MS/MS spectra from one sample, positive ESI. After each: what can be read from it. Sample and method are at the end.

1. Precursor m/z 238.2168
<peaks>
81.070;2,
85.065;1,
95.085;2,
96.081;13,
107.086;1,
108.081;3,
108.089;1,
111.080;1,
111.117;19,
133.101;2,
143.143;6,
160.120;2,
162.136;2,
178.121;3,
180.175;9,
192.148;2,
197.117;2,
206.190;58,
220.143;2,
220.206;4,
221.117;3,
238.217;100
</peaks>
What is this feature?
The ion is C15H28NO+. This scan alone may not settle the call. Estimated probability 0.97. Observed at 450 s.
Assigned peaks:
- 96.081 C6H10N+
- 108.081 C7H10N+
- 111.117 C8H15+
- 143.143 C9H19O+
- 180.175 C12H22N+
- 206.190 C14H24N+
- 220.206 C15H26N+
- 238.217 precursor

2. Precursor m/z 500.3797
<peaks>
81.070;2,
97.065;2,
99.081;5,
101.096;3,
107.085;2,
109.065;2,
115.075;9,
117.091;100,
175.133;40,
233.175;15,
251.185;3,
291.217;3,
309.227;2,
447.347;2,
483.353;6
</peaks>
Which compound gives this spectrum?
Likely PPG (8), CC(O)COC(C)COC(C)COC(C)COC(C)COC(C)COC(C)COC(C)CO (C24H50O9, [M+NH4]+). Estimated probability 0.76. Observed at 465 s.
Assigned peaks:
- 99.081 C6H11O+
- 115.075 C6H11O2+
- 117.091 C6H13O2+
- 175.133 C9H19O3+
- 233.175 C12H25O4+
- 483.353 C24H51O9+
Chance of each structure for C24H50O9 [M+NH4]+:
- 76% PPG (8), CC(O)COC(C)COC(C)COC(C)COC(C)COC(C)COC(C)COC(C)CO
- 5% OCCCOCCCOCCCOCCCOCCCOCCCOCCCOCCCO
- 4% CC(O)COC(C)COC(C)COC(C)COCC(C)OCC(C)OCC(C)OCC(C)O
- 15% something else

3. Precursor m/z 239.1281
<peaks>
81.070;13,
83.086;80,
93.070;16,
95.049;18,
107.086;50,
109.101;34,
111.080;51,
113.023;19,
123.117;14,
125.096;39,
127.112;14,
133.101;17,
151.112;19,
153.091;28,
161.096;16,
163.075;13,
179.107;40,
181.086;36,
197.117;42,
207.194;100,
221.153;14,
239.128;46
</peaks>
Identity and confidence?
The ion is C13H19O4+. Estimated probability 0.99. Observed at 446 s.
Assigned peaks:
- 81.070 C6H9+
- 83.086 C6H11+
- 93.070 C7H9+
- 95.049 C6H7O+
- 107.086 C8H11+
- 109.101 C8H13+
- 111.080 C7H11O+
- 113.023 C5H5O3+
- 123.117 C9H15+
- 125.096 C8H13O+
- 127.112 C8H15O+
- 151.112 C10H15O+
- 153.091 C9H13O2+
- 161.096 C11H13O+
- 163.075 C10H11O2+
- 179.107 C11H15O2+
- 181.086 C10H13O3+
- 197.117 C11H17O3+
- 239.128 precursor

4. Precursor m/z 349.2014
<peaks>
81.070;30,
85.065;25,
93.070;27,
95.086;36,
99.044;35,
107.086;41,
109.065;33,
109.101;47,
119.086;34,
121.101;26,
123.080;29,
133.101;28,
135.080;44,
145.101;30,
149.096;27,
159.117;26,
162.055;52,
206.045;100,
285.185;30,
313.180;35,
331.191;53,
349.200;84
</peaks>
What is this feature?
C20H29O5+; most likely C20H28O5 as [M+H]+. No structure assigned. Estimated probability 0.72. Observed at 487 s.
Assigned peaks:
- 81.070 C6H9+
- 85.065 C5H9O+
- 93.070 C7H9+
- 95.086 C7H11+
- 99.044 C5H7O2+
- 107.086 C8H11+
- 109.065 C7H9O+
- 109.101 C8H13+
- 119.086 C9H11+
- 123.080 C8H11O+
- 135.080 C9H11O+
- 145.101 C11H13+
- 149.096 C10H13O+
- 159.117 C12H15+
- 285.185 C19H25O2+
- 313.180 C20H25O3+
- 331.191 C20H27O4+
- 349.200 precursor

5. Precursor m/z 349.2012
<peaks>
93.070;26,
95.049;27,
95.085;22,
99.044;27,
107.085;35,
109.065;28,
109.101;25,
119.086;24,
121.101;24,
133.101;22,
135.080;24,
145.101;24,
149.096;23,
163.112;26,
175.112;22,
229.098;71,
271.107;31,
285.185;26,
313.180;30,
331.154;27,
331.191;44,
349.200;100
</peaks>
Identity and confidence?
C20H29O5+; most likely C20H28O5 as [M+H]+. No structure assigned. Estimated probability 0.72. Observed at 412 s.
Assigned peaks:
- 93.070 C7H9+
- 95.049 C6H7O+
- 95.085 C7H11+
- 99.044 C5H7O2+
- 107.085 C8H11+
- 109.065 C7H9O+
- 109.101 C8H13+
- 119.086 C9H11+
- 135.080 C9H11O+
- 145.101 C11H13+
- 149.096 C10H13O+
- 163.112 C11H15O+
- 175.112 C12H15O+
- 285.185 C19H25O2+
- 313.180 C20H25O3+
- 331.191 C20H27O4+
- 349.200 precursor

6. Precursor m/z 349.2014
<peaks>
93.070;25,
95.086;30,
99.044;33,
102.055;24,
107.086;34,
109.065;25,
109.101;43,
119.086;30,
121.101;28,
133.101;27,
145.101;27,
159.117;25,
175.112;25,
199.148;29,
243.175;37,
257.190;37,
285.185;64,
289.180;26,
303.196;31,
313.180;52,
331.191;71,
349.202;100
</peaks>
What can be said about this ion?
C20H29O5+; most likely C20H28O5 as [M+H]+. No structure assigned. Estimated probability 0.85. Observed at 497 s.
Assigned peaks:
- 93.070 C7H9+
- 95.086 C7H11+
- 99.044 C5H7O2+
- 107.086 C8H11+
- 109.065 C7H9O+
- 109.101 C8H13+
- 119.086 C9H11+
- 145.101 C11H13+
- 159.117 C12H15+
- 175.112 C12H15O+
- 199.148 C15H19+
- 243.175 C17H23O+
- 257.190 C18H25O+
- 285.185 C19H25O2+
- 289.180 C18H25O3+
- 303.196 C19H27O3+
- 313.180 C20H25O3+
- 331.191 C20H27O4+
- 349.202 precursor

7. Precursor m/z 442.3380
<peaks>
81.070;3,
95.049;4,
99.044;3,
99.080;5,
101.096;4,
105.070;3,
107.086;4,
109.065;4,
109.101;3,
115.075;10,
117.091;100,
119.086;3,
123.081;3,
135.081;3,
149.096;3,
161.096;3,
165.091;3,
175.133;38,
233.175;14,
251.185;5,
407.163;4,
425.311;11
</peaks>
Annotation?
Likely PPG (7), CC(O)COC(C)COC(C)COC(C)COC(C)COC(C)COC(C)CO or a close isomer (C21H44O8, [M+NH4]+). Estimated probability 0.79. Observed at 425 s.
Assigned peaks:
- 95.049 C6H7O+
- 99.080 C6H11O+
- 115.075 C6H11O2+
- 117.091 C6H13O2+
- 175.133 C9H19O3+
- 233.175 C12H25O4+
- 251.185 C12H27O5+
- 425.311 C21H45O8+
Chance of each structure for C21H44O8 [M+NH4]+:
- 43% PPG (7), CC(O)COC(C)COC(C)COC(C)COC(C)COC(C)COC(C)CO
- 10% OCCCOCCCOCCCOCCCOCCCOCCCOCCCO
- 7% CC(O)COCC(C)OCC(C)OCC(C)OCC(C)OCC(C)OCC(C)O
- 40% something else

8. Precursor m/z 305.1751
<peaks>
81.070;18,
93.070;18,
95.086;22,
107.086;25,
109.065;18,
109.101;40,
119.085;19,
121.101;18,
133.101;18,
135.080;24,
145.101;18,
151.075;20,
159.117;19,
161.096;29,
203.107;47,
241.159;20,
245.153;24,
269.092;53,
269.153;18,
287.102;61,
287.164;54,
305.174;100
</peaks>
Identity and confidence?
The ion is C18H25O4+. Estimated probability 1.00. Observed at 454 s.
Assigned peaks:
- 81.070 C6H9+
- 93.070 C7H9+
- 95.086 C7H11+
- 107.086 C8H11+
- 109.065 C7H9O+
- 109.101 C8H13+
- 119.085 C9H11+
- 135.080 C9H11O+
- 145.101 C11H13+
- 151.075 C9H11O2+
- 159.117 C12H15+
- 161.096 C11H13O+
- 203.107 C13H15O2+
- 241.159 C17H21O+
- 245.153 C16H21O2+
- 269.153 C18H21O2+
- 287.164 C18H23O3+
- 305.174 precursor

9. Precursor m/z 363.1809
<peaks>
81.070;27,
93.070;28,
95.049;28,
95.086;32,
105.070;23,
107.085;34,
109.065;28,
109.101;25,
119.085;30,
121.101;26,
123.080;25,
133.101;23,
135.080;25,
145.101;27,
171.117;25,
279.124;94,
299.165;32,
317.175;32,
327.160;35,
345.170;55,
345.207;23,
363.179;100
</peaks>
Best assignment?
C20H27O6+; most likely C20H26O6 as [M+H]+. No structure assigned. Estimated probability 0.91. Observed at 431 s.
Assigned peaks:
- 81.070 C6H9+
- 93.070 C7H9+
- 95.049 C6H7O+
- 95.086 C7H11+
- 105.070 C8H9+
- 107.085 C8H11+
- 109.065 C7H9O+
- 109.101 C8H13+
- 119.085 C9H11+
- 123.080 C8H11O+
- 135.080 C9H11O+
- 145.101 C11H13+
- 171.117 C13H15+
- 299.165 C19H23O3+
- 317.175 C19H25O4+
- 327.160 C20H23O4+
- 345.170 C20H25O5+
- 363.179 precursor

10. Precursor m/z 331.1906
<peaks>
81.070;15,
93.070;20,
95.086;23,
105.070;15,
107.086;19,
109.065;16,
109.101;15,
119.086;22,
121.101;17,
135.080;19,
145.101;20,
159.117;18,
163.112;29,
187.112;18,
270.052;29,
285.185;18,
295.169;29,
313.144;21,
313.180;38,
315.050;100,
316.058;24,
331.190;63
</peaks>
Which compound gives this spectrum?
The ion is C20H27O4+. Estimated probability 0.99. Observed at 444 s.
Assigned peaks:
- 81.070 C6H9+
- 93.070 C7H9+
- 95.086 C7H11+
- 105.070 C8H9+
- 107.086 C8H11+
- 109.065 C7H9O+
- 109.101 C8H13+
- 119.086 C9H11+
- 135.080 C9H11O+
- 145.101 C11H13+
- 159.117 C12H15+
- 163.112 C11H15O+
- 187.112 C13H15O+
- 285.185 C19H25O2+
- 295.169 C20H23O2+
- 313.180 C20H25O3+
- 331.190 precursor

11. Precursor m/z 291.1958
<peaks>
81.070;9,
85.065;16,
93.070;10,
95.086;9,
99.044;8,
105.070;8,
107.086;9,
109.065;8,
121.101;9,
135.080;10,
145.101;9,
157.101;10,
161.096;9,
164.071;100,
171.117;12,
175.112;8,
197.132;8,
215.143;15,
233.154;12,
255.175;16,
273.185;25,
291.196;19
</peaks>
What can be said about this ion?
The ion is C18H27O3+. Estimated probability 1.00. Observed at 428 s.
Assigned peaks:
- 81.070 C6H9+
- 85.065 C5H9O+
- 93.070 C7H9+
- 95.086 C7H11+
- 99.044 C5H7O2+
- 105.070 C8H9+
- 107.086 C8H11+
- 109.065 C7H9O+
- 135.080 C9H11O+
- 145.101 C11H13+
- 157.101 C12H13+
- 161.096 C11H13O+
- 171.117 C13H15+
- 175.112 C12H15O+
- 197.132 C15H17+
- 215.143 C15H19O+
- 233.154 C15H21O2+
- 255.175 C18H23O+
- 273.185 C18H25O2+
- 291.196 precursor

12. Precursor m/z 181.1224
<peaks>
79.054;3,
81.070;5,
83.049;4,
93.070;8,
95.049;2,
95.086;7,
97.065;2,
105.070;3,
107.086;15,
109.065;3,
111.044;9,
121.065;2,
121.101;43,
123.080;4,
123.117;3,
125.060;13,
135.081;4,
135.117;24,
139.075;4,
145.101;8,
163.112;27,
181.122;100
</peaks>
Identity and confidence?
Likely Dihydroactinidiolide, CC1(C)CCCC2(C)OC(=O)C=C12 or a close isomer (C11H16O2, [M+H]+). Estimated probability 0.76. Observed at 490 s.
Assigned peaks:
- 79.054 C6H7+
- 81.070 C6H9+
- 83.049 C5H7O+
- 93.070 C7H9+
- 95.049 C6H7O+
- 95.086 C7H11+
- 97.065 C6H9O+
- 105.070 C8H9+
- 107.086 C8H11+
- 109.065 C7H9O+
- 111.044 C6H7O2+
- 121.065 C8H9O+
- 123.080 C8H11O+
- 123.117 C9H15+
- 125.060 C7H9O2+
- 135.081 C9H11O+
- 135.117 C10H15+
- 139.075 C8H11O2+
- 145.101 C11H13+
- 163.112 C11H15O+
- 181.122 precursor
Chance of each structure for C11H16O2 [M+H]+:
- 41% Dihydroactinidiolide, CC1(C)CCCC2(C)OC(=O)C=C12
- 59% something else

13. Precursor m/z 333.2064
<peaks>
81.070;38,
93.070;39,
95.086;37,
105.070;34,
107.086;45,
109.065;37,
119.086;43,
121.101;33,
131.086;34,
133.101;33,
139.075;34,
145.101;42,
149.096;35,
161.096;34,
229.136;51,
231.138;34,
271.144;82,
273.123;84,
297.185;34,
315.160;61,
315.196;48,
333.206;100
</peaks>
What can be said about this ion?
The ion is C20H29O4+. Estimated probability 1.00. Observed at 427 s.
Assigned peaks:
- 81.070 C6H9+
- 93.070 C7H9+
- 95.086 C7H11+
- 105.070 C8H9+
- 107.086 C8H11+
- 109.065 C7H9O+
- 119.086 C9H11+
- 131.086 C10H11+
- 139.075 C8H11O2+
- 145.101 C11H13+
- 149.096 C10H13O+
- 161.096 C11H13O+
- 231.138 C15H19O2+
- 297.185 C20H25O2+
- 315.196 C20H27O3+
- 333.206 precursor

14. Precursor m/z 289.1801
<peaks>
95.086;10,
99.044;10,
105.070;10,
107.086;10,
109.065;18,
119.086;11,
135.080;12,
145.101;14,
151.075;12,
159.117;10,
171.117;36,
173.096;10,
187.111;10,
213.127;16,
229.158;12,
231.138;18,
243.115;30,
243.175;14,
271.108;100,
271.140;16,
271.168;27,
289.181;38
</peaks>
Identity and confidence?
The ion is C18H25O3+. Estimated probability 1.00. Observed at 430 s.
Assigned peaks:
- 95.086 C7H11+
- 99.044 C5H7O2+
- 105.070 C8H9+
- 107.086 C8H11+
- 109.065 C7H9O+
- 119.086 C9H11+
- 135.080 C9H11O+
- 145.101 C11H13+
- 151.075 C9H11O2+
- 159.117 C12H15+
- 171.117 C13H15+
- 173.096 C12H13O+
- 187.111 C13H15O+
- 213.127 C15H17O+
- 229.158 C16H21O+
- 231.138 C15H19O2+
- 243.175 C17H23O+
- 289.181 precursor

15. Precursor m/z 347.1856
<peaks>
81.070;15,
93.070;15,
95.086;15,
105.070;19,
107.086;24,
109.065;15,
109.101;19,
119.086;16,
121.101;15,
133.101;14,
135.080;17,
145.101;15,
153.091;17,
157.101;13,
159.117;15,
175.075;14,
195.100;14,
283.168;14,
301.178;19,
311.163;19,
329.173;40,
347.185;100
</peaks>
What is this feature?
The ion is C20H27O5+. Estimated probability 1.00. Observed at 471 s.
Assigned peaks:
- 81.070 C6H9+
- 93.070 C7H9+
- 95.086 C7H11+
- 105.070 C8H9+
- 107.086 C8H11+
- 109.065 C7H9O+
- 109.101 C8H13+
- 119.086 C9H11+
- 135.080 C9H11O+
- 145.101 C11H13+
- 153.091 C9H13O2+
- 157.101 C12H13+
- 159.117 C12H15+
- 175.075 C11H11O2+
- 347.185 precursor

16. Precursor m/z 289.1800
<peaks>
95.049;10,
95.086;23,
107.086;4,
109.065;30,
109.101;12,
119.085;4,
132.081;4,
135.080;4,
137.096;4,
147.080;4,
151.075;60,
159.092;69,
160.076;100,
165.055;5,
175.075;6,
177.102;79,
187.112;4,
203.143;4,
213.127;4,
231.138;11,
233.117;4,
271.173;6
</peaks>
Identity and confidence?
The ion is C18H25O3+. This scan alone may not settle the call. Much of the strong signal is not assigned to this ion. Observed at 473 s.

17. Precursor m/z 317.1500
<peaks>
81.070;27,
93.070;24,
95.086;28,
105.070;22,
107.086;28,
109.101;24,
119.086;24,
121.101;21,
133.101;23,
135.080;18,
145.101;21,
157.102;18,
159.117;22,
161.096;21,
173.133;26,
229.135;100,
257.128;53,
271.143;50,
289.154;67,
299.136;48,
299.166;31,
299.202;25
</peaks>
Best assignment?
The ion is C17H21N2O4+. Estimated probability 0.99. Observed at 439 s.
Assigned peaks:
- 81.070 C6H9+
- 93.070 C7H9+
- 95.086 C7H11+
- 105.070 C8H9+
- 107.086 C8H11+
- 109.101 C8H13+
- 119.086 C9H11+
- 135.080 C9H11O+
- 145.101 C11H13+
- 157.102 C12H13+
- 159.117 C12H15+
- 161.096 C11H13O+
- 173.133 C13H17+
- 257.128 C15H17N2O2+
- 289.154 C16H21N2O3+

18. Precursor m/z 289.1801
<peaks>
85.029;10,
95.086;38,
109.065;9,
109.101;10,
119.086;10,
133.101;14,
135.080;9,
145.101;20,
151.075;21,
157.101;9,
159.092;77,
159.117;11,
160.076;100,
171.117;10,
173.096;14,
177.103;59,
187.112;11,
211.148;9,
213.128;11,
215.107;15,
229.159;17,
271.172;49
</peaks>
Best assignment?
The ion is C18H25O3+. Observed at 499 s.

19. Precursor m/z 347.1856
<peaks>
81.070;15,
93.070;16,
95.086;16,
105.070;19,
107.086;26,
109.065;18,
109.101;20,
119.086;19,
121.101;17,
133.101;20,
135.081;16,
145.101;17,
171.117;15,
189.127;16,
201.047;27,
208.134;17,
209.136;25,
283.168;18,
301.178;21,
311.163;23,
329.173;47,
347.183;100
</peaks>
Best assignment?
By mass alone: 171.117 C13H15+, 145.101 C11H13+, 135.081 C9H11O+, 119.086 C9H11+, 109.101 C8H13+, 109.065 C7H9O+, 107.086 C8H11+, 105.070 C8H9+, 95.086 C7H11+, 93.070 C7H9+, 81.070 C6H9+. Formula: undetermined. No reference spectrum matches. Observed at 454 s.

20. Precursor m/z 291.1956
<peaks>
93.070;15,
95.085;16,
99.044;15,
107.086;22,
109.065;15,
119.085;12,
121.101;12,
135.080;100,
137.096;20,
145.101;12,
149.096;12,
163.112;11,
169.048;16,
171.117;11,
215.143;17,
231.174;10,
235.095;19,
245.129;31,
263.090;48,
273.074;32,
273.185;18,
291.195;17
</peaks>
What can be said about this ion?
C18H27O3+; most likely C18H26O3 as [M+H]+. No structure assigned. Estimated probability 0.87. Observed at 460 s.
Assigned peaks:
- 93.070 C7H9+
- 95.085 C7H11+
- 99.044 C5H7O2+
- 107.086 C8H11+
- 109.065 C7H9O+
- 119.085 C9H11+
- 135.080 C9H11O+
- 137.096 C9H13O+
- 145.101 C11H13+
- 149.096 C10H13O+
- 163.112 C11H15O+
- 171.117 C13H15+
- 215.143 C15H19O+
- 231.174 C16H23O+
- 273.185 C18H25O2+
- 291.195 precursor

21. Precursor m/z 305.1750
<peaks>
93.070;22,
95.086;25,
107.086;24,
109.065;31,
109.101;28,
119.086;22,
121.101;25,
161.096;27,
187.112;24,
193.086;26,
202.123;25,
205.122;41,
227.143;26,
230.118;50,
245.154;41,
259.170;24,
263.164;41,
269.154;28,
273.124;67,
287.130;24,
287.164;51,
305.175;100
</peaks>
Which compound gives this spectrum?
The ion is C18H25O4+. Estimated probability 1.00. Observed at 409 s.
Assigned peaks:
- 93.070 C7H9+
- 95.086 C7H11+
- 107.086 C8H11+
- 109.065 C7H9O+
- 109.101 C8H13+
- 119.086 C9H11+
- 161.096 C11H13O+
- 187.112 C13H15O+
- 193.086 C11H13O3+
- 205.122 C13H17O2+
- 227.143 C16H19O+
- 245.154 C16H21O2+
- 259.170 C17H23O2+
- 263.164 C16H23O3+
- 269.154 C18H21O2+
- 287.164 C18H23O3+
- 305.175 precursor

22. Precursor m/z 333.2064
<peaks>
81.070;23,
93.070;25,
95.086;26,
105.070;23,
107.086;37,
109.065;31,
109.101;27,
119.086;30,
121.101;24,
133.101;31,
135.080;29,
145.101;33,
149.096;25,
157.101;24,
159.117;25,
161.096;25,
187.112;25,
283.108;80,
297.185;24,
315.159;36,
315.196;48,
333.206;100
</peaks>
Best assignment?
The ion is C20H29O4+. Estimated probability 1.00. Observed at 449 s.
Assigned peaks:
- 81.070 C6H9+
- 93.070 C7H9+
- 95.086 C7H11+
- 105.070 C8H9+
- 107.086 C8H11+
- 109.065 C7H9O+
- 109.101 C8H13+
- 119.086 C9H11+
- 135.080 C9H11O+
- 145.101 C11H13+
- 149.096 C10H13O+
- 157.101 C12H13+
- 159.117 C12H15+
- 161.096 C11H13O+
- 187.112 C13H15O+
- 297.185 C20H25O2+
- 315.196 C20H27O3+
- 333.206 precursor

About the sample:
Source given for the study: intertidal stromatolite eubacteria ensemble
Acquired on: Q Exactive
Study design: Dissolved organic matter in water from an intertidal stromatolite barrage pool was profiled at ten flagged sites over two days. The data pair with extracts of stromatolite substrate cores from the same site. Site S9 is marine water.
Setting: stromatolite barrage pool
Method: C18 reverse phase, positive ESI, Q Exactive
Material: pool water (dissolved organic matter)
Extract: methanol (100%)
Site: S10
Title: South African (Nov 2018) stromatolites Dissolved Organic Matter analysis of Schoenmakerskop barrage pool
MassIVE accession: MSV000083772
